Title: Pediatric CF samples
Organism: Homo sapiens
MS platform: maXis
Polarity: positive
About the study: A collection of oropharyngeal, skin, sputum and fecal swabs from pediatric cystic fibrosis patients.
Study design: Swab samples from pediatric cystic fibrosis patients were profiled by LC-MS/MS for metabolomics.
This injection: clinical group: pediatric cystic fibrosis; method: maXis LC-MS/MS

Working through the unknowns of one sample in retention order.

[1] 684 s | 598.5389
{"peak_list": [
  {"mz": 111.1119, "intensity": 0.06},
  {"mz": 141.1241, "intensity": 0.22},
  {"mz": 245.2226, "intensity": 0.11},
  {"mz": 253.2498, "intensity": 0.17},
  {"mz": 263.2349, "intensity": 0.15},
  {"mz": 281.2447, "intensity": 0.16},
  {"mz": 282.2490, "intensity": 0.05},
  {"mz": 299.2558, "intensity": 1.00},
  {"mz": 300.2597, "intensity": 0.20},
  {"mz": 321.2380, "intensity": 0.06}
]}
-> Best ion formula, uncertain: C36H72NO5+. A better scan would help confirm this. Confidence 0.73.
Assigned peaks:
299.2558: C18H35O3+
263.2349: C18H31O+

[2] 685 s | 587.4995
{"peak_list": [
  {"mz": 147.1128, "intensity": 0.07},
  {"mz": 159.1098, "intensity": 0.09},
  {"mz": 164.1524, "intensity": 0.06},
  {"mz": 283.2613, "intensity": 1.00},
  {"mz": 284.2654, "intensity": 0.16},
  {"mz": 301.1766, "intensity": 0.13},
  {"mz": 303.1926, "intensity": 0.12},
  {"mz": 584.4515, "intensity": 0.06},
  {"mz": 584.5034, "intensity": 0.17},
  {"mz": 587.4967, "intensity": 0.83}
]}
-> Best ion formula, uncertain: C36H68NaO4+. A better scan would help confirm this. Confidence 0.85.
Assigned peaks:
587.4967: C36H68NaO4+ (precursor)
303.1926: C17H28NaO3+
283.2613: C18H35O2+

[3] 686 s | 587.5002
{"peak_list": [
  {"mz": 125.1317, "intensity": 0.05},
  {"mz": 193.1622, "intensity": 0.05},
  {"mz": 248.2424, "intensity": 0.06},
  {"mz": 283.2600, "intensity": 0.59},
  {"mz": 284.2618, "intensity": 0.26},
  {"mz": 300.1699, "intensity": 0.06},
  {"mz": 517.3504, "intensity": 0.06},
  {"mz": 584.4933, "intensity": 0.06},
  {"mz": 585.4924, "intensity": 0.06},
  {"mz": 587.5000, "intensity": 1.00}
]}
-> Best ion formula, uncertain: C36H68NaO4+. A better scan would help confirm this.

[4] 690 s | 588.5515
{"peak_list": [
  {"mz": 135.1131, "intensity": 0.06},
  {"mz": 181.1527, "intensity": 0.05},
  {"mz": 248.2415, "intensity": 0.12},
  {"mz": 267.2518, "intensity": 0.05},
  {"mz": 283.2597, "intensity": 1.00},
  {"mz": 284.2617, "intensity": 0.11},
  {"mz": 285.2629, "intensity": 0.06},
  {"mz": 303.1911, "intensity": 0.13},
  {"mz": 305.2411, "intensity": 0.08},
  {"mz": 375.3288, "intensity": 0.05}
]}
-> Best ion formula, uncertain: C35H74NO5+. A better scan would help confirm this.

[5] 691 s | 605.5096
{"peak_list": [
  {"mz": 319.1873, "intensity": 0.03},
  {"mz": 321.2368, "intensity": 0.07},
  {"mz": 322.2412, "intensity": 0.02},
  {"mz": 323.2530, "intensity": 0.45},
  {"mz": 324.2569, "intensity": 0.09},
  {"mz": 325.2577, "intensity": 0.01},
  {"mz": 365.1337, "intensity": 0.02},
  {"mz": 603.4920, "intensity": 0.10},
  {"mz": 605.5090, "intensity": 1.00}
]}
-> Best ion formula, uncertain: C36H70NaO5+. Another ion of the same compound would help confirm this.

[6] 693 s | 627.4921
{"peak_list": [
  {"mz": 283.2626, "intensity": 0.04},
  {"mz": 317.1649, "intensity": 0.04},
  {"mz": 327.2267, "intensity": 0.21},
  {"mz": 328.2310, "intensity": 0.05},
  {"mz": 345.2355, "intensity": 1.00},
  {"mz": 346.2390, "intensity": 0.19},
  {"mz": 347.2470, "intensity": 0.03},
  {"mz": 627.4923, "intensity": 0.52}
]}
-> Best ion formula, uncertain: C38H68NaO5+. Another ion of the same compound would help confirm this. Much of the strong signal is not assigned to this ion.

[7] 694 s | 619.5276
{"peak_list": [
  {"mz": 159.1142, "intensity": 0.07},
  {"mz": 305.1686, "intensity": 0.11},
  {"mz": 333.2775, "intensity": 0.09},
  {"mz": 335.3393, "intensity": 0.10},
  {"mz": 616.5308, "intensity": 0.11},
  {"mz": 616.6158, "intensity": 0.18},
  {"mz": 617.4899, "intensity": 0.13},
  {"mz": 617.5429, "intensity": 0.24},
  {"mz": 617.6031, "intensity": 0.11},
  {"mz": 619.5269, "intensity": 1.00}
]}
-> Best ion formula, uncertain: C37H72NaO5+. Another ion of the same compound would help confirm this.

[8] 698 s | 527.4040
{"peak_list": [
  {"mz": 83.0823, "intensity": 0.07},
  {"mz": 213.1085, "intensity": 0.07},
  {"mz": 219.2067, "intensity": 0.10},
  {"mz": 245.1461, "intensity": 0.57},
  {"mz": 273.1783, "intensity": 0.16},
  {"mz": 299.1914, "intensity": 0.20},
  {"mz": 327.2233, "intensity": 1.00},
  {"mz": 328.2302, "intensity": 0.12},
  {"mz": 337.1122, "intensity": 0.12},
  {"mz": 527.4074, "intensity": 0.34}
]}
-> Best ion formula, uncertain: C32H56NaO4+. Another ion of the same compound would help confirm this. Much of the strong signal is not assigned to this ion.

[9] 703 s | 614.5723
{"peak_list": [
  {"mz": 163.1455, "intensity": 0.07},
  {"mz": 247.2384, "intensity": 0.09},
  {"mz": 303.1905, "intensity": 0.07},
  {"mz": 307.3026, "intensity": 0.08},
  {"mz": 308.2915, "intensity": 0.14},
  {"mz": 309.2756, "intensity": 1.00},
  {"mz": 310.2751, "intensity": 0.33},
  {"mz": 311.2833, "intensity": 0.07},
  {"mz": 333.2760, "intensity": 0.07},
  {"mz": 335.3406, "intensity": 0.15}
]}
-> Best ion formula, uncertain: C37H76NO5+. A better scan would help confirm this. Much of the strong signal is not assigned to this ion.

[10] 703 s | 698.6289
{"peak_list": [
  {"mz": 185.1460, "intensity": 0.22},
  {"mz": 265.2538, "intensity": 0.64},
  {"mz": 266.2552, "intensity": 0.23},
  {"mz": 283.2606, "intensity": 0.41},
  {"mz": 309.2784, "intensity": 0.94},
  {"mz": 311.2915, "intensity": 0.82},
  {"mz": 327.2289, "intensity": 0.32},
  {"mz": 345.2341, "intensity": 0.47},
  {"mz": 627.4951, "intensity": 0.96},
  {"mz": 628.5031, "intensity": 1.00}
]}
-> Best ion formula, uncertain: C42H84NO6+. A better scan would help confirm this. Much of the strong signal is not assigned to this ion.

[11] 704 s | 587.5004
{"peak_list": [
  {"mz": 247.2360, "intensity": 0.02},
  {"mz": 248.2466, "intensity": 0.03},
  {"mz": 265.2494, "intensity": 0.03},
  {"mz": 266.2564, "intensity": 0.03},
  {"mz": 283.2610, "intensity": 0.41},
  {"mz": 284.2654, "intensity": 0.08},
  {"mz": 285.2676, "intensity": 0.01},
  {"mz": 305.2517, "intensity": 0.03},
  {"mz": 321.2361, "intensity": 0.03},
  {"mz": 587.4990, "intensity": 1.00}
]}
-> Best ion formula, uncertain: C36H68NaO4+. A better scan would help confirm this. Confidence 0.88.
Assigned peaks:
587.4990: C36H68NaO4+ (precursor)
283.2610: C18H35O2+
265.2494: C16H34NaO+

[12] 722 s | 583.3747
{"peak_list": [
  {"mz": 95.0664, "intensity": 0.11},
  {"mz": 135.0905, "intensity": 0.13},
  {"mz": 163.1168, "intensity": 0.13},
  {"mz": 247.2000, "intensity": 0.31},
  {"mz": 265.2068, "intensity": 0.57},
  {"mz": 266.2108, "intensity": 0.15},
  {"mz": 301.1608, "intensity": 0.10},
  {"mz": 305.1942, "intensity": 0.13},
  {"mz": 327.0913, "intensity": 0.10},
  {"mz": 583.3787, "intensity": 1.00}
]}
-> Fragments with one fitting formula: 135.0905 C8H11N2+.

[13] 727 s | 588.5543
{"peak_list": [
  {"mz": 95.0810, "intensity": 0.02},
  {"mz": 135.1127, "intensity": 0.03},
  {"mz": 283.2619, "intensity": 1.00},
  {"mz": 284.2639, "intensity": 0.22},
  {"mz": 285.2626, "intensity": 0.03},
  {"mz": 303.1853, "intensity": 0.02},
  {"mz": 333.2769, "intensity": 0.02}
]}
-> Likely formula C35H70O5 ([M+NH4]+, ion C35H74NO5+). Confidence 0.85.
Chance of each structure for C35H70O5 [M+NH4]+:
2-[2-(2-tridecoxyethoxy)ethoxy]ethyl hexadecanoate, CCCCCCCCCCCCCCCC(=O)OCCOCCOCCOCCCCCCCCCCCCC: 0.52
not listed: 0.48
Assigned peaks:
283.2619: C18H35O2+

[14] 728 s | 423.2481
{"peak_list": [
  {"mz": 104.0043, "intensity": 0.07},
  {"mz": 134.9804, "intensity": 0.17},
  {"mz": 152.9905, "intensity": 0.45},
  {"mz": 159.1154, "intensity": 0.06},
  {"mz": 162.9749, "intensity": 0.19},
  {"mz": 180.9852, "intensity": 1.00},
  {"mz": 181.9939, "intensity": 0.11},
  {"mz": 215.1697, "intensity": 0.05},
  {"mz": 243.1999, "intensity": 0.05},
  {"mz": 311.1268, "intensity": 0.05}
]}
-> Best ion formula, uncertain: C20H40O7P+. A better scan would help confirm this.

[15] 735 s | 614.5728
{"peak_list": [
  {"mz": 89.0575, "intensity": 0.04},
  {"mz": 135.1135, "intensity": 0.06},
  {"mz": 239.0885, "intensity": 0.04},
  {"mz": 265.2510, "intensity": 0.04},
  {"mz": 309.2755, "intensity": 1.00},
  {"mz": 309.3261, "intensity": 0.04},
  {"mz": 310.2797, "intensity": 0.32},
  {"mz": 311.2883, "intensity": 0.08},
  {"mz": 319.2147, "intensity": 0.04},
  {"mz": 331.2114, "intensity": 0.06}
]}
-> Best ion formula, uncertain: C37H76NO5+. A better scan would help confirm this. Much of the strong signal is not assigned to this ion.

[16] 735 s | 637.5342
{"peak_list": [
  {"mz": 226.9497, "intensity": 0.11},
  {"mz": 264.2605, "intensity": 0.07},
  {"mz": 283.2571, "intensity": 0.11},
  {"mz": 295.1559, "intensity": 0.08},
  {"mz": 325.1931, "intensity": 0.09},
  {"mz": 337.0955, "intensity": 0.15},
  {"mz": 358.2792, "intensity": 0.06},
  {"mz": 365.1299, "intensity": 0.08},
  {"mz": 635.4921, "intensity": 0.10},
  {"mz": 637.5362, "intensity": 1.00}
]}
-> Best ion formula, uncertain: C39H73O6+. A better scan would help confirm this.

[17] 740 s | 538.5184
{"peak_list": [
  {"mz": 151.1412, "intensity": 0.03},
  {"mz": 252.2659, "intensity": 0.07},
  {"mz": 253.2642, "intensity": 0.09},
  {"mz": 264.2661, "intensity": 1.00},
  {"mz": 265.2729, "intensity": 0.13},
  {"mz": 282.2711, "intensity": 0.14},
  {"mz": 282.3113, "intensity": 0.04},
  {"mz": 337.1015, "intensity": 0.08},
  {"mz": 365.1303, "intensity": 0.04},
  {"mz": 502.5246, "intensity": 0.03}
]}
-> Composition C34H68NO3+; not identified further. A better scan would help confirm this.

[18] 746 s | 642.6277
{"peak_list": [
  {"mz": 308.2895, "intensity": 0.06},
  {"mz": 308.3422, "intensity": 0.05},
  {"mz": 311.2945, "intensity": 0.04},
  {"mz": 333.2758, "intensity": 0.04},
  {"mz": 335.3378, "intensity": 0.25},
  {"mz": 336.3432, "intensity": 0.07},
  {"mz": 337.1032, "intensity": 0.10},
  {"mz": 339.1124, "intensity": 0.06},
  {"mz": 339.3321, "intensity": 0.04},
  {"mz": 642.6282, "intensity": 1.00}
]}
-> Best ion formula, uncertain: C42H80N3O+.

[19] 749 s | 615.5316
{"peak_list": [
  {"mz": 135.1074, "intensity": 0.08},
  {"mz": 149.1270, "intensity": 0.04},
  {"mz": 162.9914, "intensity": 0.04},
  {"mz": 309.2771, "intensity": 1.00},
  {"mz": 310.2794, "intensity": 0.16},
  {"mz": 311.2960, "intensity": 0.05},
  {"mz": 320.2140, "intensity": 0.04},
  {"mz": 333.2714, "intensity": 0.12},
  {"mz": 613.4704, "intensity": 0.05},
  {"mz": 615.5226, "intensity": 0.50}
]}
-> Best ion formula, uncertain: C38H72NaO4+. A better scan would help confirm this. Confidence 0.83.
Chance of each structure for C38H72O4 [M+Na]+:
2-[(Z)-octadec-9-enoyl]oxyethyl octadecanoate, CCCCCCCCC=CCCCCCCCC(=O)OCCOC(=O)CCCCCCCCCCCCCCCCC: 0.14
ethyl (E)-18-octadecanoyloxyoctadec-9-enoate, CCCCCCCCCCCCCCCCCC(=O)OCCCCCCCCC=CCCCCCCCC(=O)OCC: 0.13
not listed: 0.73

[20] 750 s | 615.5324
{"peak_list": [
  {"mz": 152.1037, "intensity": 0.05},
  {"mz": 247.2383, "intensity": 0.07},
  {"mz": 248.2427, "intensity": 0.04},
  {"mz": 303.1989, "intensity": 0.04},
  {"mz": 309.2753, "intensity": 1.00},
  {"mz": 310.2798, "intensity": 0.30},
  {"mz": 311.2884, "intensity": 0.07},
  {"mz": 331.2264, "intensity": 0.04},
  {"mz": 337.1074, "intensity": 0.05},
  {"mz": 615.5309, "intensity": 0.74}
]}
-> Best ion formula, uncertain: C38H72NaO4+. A better scan would help confirm this. Confidence 0.81.
Chance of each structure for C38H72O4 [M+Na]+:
2-[(Z)-octadec-9-enoyl]oxyethyl octadecanoate, CCCCCCCCC=CCCCCCCCC(=O)OCCOC(=O)CCCCCCCCCCCCCCCCC: 0.14
ethyl (E)-18-octadecanoyloxyoctadec-9-enoate, CCCCCCCCCCCCCCCCCC(=O)OCCCCCCCCC=CCCCCCCCC(=O)OCC: 0.13
not listed: 0.73
Assigned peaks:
615.5309: C38H72NaO4+ (precursor)
309.2753: C18H38NaO2+

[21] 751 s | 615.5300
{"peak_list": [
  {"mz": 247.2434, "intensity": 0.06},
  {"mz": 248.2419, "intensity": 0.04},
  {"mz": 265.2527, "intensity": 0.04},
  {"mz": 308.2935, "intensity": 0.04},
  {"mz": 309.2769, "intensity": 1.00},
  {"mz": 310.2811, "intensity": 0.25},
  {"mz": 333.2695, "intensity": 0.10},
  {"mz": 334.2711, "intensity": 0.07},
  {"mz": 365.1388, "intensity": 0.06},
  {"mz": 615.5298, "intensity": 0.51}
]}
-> Best ion formula, uncertain: C38H72NaO4+. A better scan would help confirm this. Confidence 0.83.
Chance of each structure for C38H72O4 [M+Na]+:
2-[(Z)-octadec-9-enoyl]oxyethyl octadecanoate, CCCCCCCCC=CCCCCCCCC(=O)OCCOC(=O)CCCCCCCCCCCCCCCCC: 0.14
ethyl (E)-18-octadecanoyloxyoctadec-9-enoate, CCCCCCCCCCCCCCCCCC(=O)OCCCCCCCCC=CCCCCCCCC(=O)OCC: 0.13
not listed: 0.73
Assigned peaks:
615.5298: C38H72NaO4+ (precursor)
265.2527: C18H33O+

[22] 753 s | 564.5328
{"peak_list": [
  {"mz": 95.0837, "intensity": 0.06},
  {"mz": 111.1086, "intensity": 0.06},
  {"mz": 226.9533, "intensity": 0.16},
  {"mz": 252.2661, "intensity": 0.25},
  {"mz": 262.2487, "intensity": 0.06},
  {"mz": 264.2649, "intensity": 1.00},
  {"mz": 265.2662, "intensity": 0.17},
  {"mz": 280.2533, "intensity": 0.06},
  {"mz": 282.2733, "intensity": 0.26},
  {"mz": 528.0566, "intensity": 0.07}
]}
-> Composition C36H70NO3+; not identified further. A better scan would help confirm this. Much of the strong signal is not assigned to this ion.

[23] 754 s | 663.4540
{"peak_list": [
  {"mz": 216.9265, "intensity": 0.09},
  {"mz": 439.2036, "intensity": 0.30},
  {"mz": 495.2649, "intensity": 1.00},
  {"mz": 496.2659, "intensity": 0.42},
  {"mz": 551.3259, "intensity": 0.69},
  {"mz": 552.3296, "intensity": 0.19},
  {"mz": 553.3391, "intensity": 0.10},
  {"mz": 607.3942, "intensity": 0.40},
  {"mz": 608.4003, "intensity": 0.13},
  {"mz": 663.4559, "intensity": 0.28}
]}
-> [M+H]+ of C42H63O4P, probably Tris(2,4-di-tert-butylphenyl)phosphate, CC(C)(C)c1ccc(OP(=O)(Oc2ccc(C(C)(C)C)cc2C(C)(C)C)Oc2ccc(C(C)(C)C)cc2C(C)(C)C)c(C(C)(C)C)c1. Class: Organic phosphoric acids and derivatives. Confidence 0.81.
Chance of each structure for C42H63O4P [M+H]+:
Tris(2,4-di-tert-butylphenyl)phosphate, CC(C)(C)c1ccc(OP(=O)(Oc2ccc(C(C)(C)C)cc2C(C)(C)C)Oc2ccc(C(C)(C)C)cc2C(C)(C)C)c(C(C)(C)C)c1: 0.81
not listed: 0.19
Assigned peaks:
663.4559: C42H64O4P+ (precursor)
551.3259: C34H48O4P+
495.2649: C30H40O4P+
439.2036: C26H32O4P+

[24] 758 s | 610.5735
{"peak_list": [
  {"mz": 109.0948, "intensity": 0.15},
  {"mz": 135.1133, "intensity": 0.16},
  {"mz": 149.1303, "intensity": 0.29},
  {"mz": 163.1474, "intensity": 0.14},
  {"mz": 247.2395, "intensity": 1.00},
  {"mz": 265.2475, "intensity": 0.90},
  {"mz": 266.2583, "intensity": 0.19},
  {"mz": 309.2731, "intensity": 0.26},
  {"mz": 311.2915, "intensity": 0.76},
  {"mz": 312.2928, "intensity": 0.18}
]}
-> Composition C38H76NO4+; not identified further. Much of the strong signal is not assigned to this ion.

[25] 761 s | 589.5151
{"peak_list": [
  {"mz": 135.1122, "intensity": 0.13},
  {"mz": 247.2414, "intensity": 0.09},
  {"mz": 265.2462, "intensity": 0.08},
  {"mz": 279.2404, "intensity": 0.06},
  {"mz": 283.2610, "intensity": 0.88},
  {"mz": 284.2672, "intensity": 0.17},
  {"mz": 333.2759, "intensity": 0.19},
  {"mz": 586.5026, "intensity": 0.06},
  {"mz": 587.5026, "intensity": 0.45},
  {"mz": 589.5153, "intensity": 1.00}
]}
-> Likely formula C36H70O4 ([M+Na]+, ion C36H70NaO4+). A better scan would help confirm this. Confidence 0.87.
Assigned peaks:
589.5153: C36H70NaO4+ (precursor)
333.2759: C20H38NaO2+
283.2610: C18H35O2+
247.2414: C18H31+

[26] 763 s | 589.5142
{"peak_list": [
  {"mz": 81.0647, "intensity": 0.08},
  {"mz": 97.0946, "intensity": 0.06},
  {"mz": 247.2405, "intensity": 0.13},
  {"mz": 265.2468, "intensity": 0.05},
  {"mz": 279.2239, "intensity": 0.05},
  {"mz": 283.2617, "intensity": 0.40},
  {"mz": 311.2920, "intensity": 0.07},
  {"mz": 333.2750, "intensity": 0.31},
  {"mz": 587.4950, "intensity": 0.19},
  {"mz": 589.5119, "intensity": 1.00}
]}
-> Likely formula C36H70O4 ([M+Na]+, ion C36H70NaO4+). A better scan would help confirm this. Confidence 0.86.
Assigned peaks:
589.5119: C36H70NaO4+ (precursor)
333.2750: C20H38NaO2+
311.2920: C20H39O2+
283.2617: C18H35O2+
247.2405: C18H31+

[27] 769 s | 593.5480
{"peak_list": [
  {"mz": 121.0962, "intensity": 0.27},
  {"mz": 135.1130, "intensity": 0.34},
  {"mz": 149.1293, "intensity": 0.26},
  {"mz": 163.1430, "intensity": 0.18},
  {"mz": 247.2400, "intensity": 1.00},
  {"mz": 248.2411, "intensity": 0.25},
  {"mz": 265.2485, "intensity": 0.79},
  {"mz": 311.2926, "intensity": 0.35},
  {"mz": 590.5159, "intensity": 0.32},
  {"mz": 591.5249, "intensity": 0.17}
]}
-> Best ion formula, uncertain: C38H73O4+. A better scan would help confirm this. Much of the strong signal is not assigned to this ion.

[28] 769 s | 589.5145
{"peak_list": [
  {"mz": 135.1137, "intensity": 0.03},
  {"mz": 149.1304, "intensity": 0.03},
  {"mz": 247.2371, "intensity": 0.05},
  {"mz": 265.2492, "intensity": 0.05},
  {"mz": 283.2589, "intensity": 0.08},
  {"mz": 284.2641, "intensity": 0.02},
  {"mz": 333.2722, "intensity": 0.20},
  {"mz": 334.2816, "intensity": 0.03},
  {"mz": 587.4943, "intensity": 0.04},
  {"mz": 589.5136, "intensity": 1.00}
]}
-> Composition C36H70NaO4+; not identified further. Another ion of the same compound would help confirm this.

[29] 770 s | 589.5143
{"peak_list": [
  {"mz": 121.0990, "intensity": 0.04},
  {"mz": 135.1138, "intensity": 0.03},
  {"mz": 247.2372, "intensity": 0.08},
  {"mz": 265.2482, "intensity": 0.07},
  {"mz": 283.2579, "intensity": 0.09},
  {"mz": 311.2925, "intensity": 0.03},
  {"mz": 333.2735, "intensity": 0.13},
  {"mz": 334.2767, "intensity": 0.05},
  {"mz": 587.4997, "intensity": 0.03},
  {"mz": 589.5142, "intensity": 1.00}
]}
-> Likely formula C36H70O4 ([M+Na]+, ion C36H70NaO4+).

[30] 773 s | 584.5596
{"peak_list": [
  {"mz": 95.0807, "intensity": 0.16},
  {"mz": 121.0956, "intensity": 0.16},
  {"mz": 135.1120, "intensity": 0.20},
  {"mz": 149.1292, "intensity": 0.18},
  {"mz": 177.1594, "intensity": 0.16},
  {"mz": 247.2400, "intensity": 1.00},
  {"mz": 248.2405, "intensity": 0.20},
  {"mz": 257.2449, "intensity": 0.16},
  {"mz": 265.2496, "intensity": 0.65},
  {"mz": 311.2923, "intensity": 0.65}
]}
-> Likely formula C36H70O4 ([M+NH4]+, ion C36H74NO4+). Much of the strong signal is not assigned to this ion.

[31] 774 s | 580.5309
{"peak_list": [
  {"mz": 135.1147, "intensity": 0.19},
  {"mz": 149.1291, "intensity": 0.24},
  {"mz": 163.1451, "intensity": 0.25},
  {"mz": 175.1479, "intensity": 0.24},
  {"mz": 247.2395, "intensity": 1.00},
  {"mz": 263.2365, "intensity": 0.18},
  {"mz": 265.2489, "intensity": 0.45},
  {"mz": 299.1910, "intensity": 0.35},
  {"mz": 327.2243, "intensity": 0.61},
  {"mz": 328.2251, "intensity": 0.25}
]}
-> Best ion formula, uncertain: C36H70NO4+. A better scan would help confirm this. Much of the strong signal is not assigned to this ion.

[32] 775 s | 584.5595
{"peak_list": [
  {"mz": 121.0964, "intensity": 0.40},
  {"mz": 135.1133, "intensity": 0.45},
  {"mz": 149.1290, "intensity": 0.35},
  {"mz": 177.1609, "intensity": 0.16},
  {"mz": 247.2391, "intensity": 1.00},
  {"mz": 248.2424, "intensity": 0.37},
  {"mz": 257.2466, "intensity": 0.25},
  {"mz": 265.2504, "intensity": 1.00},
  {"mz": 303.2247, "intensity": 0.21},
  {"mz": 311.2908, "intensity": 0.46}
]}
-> Likely formula C36H70O4 ([M+NH4]+, ion C36H74NO4+). Much of the strong signal is not assigned to this ion.

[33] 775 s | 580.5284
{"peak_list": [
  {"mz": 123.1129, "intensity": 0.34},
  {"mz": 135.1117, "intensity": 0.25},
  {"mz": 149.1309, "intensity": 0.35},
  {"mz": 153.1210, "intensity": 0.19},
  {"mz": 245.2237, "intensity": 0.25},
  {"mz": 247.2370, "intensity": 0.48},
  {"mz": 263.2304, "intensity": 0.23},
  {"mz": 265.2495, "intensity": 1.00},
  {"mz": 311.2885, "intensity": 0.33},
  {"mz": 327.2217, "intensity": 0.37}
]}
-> Best ion formula, uncertain: C36H70NO4+. Much of the strong signal is not assigned to this ion.

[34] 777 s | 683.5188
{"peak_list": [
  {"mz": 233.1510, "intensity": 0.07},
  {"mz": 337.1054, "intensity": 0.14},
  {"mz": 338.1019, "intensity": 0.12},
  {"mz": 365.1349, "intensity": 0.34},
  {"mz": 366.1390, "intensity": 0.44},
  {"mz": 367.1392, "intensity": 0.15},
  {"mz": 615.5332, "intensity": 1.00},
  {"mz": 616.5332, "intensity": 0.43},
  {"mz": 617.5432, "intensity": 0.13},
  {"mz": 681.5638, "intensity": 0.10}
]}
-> Unknown.
